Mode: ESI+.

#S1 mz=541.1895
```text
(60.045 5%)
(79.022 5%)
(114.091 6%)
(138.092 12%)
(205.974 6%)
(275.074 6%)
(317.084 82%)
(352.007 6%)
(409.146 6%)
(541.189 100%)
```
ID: By mass alone: 138.092 C8H12NO+, 114.091 C6H12NO+, 60.045 C2H6NO+. Retention 166 s.

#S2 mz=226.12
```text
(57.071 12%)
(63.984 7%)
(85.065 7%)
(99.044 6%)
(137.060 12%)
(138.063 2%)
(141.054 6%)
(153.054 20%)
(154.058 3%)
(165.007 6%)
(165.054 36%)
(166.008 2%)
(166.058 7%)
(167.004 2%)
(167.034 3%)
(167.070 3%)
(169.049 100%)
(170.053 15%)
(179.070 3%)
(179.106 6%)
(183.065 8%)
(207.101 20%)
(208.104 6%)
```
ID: By mass alone: 99.044 C5H7O2+, 85.065 C5H9O+, 57.071 C4H9+. Retention 166 s.

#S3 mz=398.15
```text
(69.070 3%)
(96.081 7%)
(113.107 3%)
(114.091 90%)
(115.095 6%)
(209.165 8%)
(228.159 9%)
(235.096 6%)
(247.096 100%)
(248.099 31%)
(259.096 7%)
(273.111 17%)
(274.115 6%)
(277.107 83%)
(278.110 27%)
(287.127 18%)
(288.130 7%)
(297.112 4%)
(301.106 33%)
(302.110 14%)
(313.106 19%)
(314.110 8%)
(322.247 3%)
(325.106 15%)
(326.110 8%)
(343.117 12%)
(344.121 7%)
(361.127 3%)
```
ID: By mass alone: 114.091 C6H12NO+, 96.081 C6H10N+. Retention 160 s.

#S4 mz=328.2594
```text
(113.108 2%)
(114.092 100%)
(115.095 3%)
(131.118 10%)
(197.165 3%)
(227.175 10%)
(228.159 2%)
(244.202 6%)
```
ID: By mass alone: 131.118 C6H15N2O+, 114.092 C6H12NO+. Retention 130 s.

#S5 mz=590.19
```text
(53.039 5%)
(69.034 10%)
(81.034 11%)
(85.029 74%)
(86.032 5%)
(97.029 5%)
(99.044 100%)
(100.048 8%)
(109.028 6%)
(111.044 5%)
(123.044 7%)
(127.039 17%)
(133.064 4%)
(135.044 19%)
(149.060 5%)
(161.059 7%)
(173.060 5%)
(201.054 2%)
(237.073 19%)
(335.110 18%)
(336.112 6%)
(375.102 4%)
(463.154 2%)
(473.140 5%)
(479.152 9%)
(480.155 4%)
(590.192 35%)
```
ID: By mass alone: 127.039 C6H7O3+, 123.044 C7H7O2+, 111.044 C6H7O2+, 109.028 C6H5O2+, 99.044 C5H7O2+, 85.029 C4H5O2+, 81.034 C5H5O+, 69.034 C4H5O+. Retention 167 s.

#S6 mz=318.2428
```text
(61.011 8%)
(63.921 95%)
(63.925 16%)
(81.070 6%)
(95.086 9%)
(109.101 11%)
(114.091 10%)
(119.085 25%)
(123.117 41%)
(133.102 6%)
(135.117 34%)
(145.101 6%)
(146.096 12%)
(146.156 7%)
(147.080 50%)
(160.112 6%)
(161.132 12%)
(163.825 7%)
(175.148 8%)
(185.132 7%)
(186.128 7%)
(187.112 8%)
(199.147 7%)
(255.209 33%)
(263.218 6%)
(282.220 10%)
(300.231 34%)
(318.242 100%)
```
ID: By mass alone: 160.112 C11H14N+, 146.096 C10H12N+, 135.117 C10H15+, 133.102 C10H13+, 123.117 C9H15+, 119.085 C9H11+, 114.091 C6H12NO+, 109.101 C8H13+, 95.086 C7H11+, 81.070 C6H9+. Retention 170 s.

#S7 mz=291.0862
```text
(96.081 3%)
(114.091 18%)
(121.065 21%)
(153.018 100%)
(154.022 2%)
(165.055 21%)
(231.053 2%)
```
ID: By mass alone: 121.065 C8H9O+, 114.091 C6H12NO+. Retention 109 s.

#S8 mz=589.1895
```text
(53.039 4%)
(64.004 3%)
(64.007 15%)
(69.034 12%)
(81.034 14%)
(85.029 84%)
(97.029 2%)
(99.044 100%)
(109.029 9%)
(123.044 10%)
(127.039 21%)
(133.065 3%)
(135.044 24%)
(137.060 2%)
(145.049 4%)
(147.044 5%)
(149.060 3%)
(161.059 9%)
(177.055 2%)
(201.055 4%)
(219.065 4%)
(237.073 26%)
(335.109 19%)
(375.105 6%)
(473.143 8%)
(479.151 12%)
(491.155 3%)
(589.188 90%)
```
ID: By mass alone: 127.039 C6H7O3+, 123.044 C7H7O2+, 109.029 C6H5O2+, 99.044 C5H7O2+, 85.029 C4H5O2+, 81.034 C5H5O+, 69.034 C4H5O+. Retention 166 s.

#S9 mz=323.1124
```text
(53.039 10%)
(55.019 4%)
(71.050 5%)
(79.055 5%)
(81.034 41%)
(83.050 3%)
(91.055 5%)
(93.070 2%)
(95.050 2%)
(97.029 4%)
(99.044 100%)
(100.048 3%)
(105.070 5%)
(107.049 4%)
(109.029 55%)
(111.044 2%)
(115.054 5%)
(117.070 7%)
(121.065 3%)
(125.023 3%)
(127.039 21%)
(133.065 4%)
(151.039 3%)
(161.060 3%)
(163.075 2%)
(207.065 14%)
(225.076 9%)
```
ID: By mass alone: 127.039 C6H7O3+, 117.070 C9H9+, 109.029 C6H5O2+, 105.070 C8H9+, 99.044 C5H7O2+, 81.034 C5H5O+, 79.055 C6H7+. Retention 129 s.

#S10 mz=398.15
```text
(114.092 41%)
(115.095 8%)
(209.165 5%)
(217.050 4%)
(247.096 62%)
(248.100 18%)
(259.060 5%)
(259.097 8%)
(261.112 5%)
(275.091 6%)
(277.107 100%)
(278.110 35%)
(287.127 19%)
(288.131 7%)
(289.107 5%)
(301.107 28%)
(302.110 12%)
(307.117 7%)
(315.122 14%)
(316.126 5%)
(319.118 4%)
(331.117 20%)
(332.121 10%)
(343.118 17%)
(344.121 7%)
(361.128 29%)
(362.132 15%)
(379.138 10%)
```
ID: By mass alone: 114.092 C6H12NO+. Retention 134 s.

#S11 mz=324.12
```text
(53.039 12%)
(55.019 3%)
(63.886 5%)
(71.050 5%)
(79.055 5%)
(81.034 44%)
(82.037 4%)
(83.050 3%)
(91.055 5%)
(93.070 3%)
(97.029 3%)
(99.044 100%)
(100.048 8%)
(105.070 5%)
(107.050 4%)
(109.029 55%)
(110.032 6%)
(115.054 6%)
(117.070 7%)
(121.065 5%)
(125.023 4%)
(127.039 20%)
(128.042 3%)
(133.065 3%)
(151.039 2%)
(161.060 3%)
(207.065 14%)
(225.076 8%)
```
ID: By mass alone: 127.039 C6H7O3+, 117.070 C9H9+, 115.054 C9H7+, 109.029 C6H5O2+, 99.044 C5H7O2+, 91.055 C7H7+, 81.034 C5H5O+, 79.055 C6H7+. Retention 130 s.

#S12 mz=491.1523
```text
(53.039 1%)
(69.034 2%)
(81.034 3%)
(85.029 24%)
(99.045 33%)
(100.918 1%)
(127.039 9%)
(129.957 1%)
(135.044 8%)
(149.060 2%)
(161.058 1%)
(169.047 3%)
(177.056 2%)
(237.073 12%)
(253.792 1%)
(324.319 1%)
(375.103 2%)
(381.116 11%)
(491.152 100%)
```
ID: By mass alone: 127.039 C6H7O3+, 99.045 C5H7O2+, 85.029 C4H5O2+, 81.034 C5H5O+, 69.034 C4H5O+. Retention 129 s.

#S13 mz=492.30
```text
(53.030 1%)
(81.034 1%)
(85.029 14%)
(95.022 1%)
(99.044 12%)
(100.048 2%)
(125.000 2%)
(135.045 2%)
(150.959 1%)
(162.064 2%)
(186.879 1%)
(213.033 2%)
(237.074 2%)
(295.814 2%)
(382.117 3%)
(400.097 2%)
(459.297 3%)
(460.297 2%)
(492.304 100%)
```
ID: By mass alone: 99.044 C5H7O2+, 85.029 C4H5O2+. Retention 131 s.

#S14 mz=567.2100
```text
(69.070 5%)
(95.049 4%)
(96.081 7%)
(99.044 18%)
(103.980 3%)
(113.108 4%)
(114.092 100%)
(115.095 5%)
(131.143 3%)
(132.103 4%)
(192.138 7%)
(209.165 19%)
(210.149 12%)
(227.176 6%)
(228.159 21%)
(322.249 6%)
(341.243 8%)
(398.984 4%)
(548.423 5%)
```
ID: By mass alone: 114.092 C6H12NO+, 99.044 C5H7O2+, 96.081 C6H10N+. Retention 168 s.

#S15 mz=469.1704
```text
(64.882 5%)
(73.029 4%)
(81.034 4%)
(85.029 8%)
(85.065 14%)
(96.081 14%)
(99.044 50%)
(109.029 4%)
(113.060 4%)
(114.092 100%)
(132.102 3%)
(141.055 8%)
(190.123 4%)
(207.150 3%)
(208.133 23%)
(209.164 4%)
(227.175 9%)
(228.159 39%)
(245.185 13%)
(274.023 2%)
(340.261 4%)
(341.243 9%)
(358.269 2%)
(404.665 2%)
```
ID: By mass alone: 141.055 C7H9O3+, 114.092 C6H12NO+, 99.044 C5H7O2+, 96.081 C6H10N+, 85.065 C5H9O+, 85.029 C4H5O2+. Retention 130 s.

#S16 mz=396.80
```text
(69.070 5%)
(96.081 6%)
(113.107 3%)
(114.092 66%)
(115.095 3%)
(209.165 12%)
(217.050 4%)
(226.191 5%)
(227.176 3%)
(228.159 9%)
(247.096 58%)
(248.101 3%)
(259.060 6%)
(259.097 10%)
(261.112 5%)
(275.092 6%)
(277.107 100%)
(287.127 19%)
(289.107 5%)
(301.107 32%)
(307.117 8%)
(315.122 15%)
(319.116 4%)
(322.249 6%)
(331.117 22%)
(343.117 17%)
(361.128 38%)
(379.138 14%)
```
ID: By mass alone: 114.092 C6H12NO+, 96.081 C6H10N+. Retention 134 s.

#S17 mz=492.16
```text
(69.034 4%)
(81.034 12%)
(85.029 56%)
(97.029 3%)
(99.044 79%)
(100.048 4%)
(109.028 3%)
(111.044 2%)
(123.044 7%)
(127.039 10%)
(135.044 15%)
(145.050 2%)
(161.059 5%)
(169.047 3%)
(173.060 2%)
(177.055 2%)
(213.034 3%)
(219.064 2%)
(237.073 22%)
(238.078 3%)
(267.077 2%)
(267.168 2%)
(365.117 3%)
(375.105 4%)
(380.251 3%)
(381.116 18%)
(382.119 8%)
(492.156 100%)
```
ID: By mass alone: 127.039 C6H7O3+, 123.044 C7H7O2+, 99.044 C5H7O2+, 85.029 C4H5O2+, 81.034 C5H5O+. Retention 129 s.

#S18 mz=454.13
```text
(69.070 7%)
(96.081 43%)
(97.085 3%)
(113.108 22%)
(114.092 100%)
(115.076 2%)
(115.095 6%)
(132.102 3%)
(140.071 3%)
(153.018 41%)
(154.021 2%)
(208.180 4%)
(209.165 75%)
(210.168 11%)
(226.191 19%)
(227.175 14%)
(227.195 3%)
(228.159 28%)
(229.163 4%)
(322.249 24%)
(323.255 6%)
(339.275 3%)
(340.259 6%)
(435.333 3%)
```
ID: By mass alone: 114.092 C6H12NO+, 113.108 C6H13N2+, 96.081 C6H10N+, 69.070 C5H9+. Retention 112 s.

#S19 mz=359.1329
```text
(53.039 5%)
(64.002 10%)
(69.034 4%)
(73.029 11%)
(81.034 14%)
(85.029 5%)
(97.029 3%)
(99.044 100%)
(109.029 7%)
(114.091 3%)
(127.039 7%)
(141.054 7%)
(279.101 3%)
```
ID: By mass alone: 127.039 C6H7O3+, 109.029 C6H5O2+, 99.044 C5H7O2+, 85.029 C4H5O2+, 81.034 C5H5O+, 73.029 C3H5O2+. Retention 129 s.

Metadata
Species: Euphorbiaceae
MS platform: Q-Exactive Plus
Preparation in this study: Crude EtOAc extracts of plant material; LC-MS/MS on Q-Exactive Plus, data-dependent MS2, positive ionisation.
Setting: New Caledonia
Extract: ethyl acetate
Method: Q-Exactive Plus, ddMS2, positive mode
Material: plant crude extract
Data set: New Caledonian Euphorbiaceae part2
